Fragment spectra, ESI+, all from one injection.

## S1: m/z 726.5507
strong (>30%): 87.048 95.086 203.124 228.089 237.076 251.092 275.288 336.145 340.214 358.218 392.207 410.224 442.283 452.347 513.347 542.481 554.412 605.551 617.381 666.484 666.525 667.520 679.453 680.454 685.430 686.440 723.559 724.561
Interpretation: Tentative composition C41H76NO9+. Observed at 657 s.

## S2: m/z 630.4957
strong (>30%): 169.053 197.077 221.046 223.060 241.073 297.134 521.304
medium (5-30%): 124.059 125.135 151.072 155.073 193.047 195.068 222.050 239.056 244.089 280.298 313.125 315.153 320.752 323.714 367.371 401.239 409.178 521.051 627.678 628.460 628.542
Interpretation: Tentative composition C35H68NO8+. Observed at 650 s.

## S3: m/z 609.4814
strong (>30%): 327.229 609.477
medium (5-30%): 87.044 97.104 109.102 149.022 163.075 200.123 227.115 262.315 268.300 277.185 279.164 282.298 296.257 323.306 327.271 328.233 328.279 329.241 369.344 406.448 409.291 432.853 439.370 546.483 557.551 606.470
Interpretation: By mass alone: 109.102 C8H13+, 87.044 C4H7O2+. No formula scored well. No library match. Observed at 729 s.

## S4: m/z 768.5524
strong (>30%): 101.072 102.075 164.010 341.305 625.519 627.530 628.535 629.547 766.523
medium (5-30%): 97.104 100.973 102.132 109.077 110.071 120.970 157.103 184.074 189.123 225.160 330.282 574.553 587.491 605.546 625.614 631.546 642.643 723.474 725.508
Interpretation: Tentative composition C43H79NO8P+. Observed at 790 s.
Peak formulas, by exact mass: 157.103 C12H13+; 164.010 C4H7NO4P+; 184.074 C5H15NO4P+; 225.160 C10H26O3P+; 341.305 C21H41O3+; 574.553 C38H72NO2+; 725.508 C41H74O8P+

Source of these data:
Organism listed for the study: Homo sapiens
Mass spectrometer: maXis
Study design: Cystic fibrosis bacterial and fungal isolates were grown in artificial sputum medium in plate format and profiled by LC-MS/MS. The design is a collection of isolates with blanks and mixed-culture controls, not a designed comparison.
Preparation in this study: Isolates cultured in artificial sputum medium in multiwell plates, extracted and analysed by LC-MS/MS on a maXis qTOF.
Medium: artificial sputum medium
Material: culture
Dataset: CF Strains ASM Media
Tags: Cystic Fibrosis, isolates, pathogen
